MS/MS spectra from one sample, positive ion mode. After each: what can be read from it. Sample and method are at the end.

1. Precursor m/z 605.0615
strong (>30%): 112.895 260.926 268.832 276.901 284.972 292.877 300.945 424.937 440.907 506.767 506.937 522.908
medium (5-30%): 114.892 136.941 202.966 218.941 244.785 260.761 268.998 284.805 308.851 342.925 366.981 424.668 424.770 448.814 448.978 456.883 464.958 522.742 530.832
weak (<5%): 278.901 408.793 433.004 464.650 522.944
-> Reads as inorganic or metal-containing ion. Retention 0.4 min.

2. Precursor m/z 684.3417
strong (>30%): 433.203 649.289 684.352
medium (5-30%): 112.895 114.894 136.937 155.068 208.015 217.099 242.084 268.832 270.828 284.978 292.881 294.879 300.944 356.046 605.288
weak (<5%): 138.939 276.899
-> Ion formula C30H54NO16+; adduct and structure open. A better scan would help confirm this. Retention 0.4 min.

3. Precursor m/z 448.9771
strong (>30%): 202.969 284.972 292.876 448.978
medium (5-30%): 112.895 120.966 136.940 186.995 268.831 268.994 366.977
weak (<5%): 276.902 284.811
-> Reads as inorganic or metal-containing ion. Retention 0.4 min.

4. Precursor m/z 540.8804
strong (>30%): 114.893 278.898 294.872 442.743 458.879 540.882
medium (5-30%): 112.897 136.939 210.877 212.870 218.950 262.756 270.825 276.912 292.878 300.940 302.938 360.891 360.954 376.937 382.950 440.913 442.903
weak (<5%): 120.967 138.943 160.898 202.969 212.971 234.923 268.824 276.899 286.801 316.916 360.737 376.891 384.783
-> Reads as inorganic or metal-containing ion. A better scan would help confirm this. Retention 0.4 min.

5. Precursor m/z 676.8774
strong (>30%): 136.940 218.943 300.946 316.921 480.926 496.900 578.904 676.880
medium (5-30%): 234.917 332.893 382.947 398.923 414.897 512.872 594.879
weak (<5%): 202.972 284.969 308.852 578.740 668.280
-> Reads as inorganic or metal-containing ion. Retention 0.4 min.

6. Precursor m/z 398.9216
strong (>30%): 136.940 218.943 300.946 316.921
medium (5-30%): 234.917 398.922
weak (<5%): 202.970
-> Reads as inorganic or metal-containing ion. Retention 0.4 min.

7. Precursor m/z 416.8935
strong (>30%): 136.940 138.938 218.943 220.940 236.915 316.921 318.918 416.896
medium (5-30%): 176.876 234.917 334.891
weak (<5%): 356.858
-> Reads as inorganic or metal-containing ion. Retention 0.5 min.

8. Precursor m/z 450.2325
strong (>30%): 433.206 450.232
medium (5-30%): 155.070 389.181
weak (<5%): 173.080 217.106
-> Likely 1,4,7,14,17,20-hexaoxacyclohexacosane-8,13,21,26-tetrone, O=C1CCCCC(=O)OCCOCCOC(=O)CCCCC(=O)OCCOCCO1 (C20H32O10, [M+NH4]+). Class: Carboxylic acids and derivatives. Retention 0.5 min.
Peaks: m/z 155.070 C8H11O3+; m/z 217.106 C10H17O5+; m/z 389.181 C18H29O9+ loss of C2H7NO; m/z 433.206 C20H33O10+ loss of NH3; m/z 450.232 C20H36NO10+ (precursor)
Possible structures for C20H32O10 [M+NH4]+ (probability): 1,4,7,14,17,20-hexaoxacyclohexacosane-8,13,21,26-tetrone, O=C1CCCCC(=O)OCCOCCOC(=O)CCCCC(=O)OCCOCCO1 (74%); something else (26%)

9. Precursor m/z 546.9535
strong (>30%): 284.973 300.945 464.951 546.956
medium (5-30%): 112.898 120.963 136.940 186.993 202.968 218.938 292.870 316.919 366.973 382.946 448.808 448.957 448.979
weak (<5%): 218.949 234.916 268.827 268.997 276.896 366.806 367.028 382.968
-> Reads as inorganic or metal-containing ion. Retention 0.5 min.

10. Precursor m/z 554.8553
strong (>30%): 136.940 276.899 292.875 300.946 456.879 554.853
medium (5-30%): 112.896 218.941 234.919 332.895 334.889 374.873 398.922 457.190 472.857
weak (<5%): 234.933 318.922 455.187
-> Reads as inorganic or metal-containing ion. Retention 0.5 min.

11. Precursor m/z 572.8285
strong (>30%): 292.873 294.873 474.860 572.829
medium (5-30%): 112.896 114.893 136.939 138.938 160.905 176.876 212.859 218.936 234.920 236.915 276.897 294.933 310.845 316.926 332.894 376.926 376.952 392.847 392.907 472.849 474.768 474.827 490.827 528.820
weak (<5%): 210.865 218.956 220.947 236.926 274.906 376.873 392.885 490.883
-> Reads as inorganic or metal-containing ion. Retention 0.5 min.

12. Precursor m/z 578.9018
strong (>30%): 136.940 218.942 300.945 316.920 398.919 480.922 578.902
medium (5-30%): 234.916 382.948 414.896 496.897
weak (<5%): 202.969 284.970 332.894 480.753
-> Reads as inorganic or metal-containing ion. Retention 0.5 min.

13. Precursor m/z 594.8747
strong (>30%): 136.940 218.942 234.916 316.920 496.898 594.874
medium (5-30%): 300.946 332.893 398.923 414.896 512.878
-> Reads as inorganic or metal-containing ion. Retention 0.5 min.

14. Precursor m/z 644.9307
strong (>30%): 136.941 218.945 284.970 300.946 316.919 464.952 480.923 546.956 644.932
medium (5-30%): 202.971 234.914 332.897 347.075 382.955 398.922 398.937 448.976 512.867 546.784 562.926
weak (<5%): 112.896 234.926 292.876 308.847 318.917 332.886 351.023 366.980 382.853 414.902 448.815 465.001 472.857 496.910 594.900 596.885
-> Reads as inorganic or metal-containing ion. Retention 0.5 min.

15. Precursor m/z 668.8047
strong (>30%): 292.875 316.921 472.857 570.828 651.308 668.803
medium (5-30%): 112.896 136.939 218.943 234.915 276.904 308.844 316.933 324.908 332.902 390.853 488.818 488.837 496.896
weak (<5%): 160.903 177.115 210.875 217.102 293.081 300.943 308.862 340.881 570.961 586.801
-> Reads as inorganic or metal-containing ion. Retention 0.5 min.

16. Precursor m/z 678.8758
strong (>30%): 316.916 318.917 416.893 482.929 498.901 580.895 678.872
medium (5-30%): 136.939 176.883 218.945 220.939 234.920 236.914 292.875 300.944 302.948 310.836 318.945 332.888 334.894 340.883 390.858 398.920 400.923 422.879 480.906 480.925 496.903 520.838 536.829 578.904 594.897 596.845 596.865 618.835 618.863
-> Reads as inorganic or metal-containing ion. Retention 0.5 min.

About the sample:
Sample origin: Homo sapiens
This injection: material: serum; clinical group: stopped therapy within 6 months due to arthralgia; treatment: before aromatase inhibitor therapy; method: positive mode; time: baseline
Title: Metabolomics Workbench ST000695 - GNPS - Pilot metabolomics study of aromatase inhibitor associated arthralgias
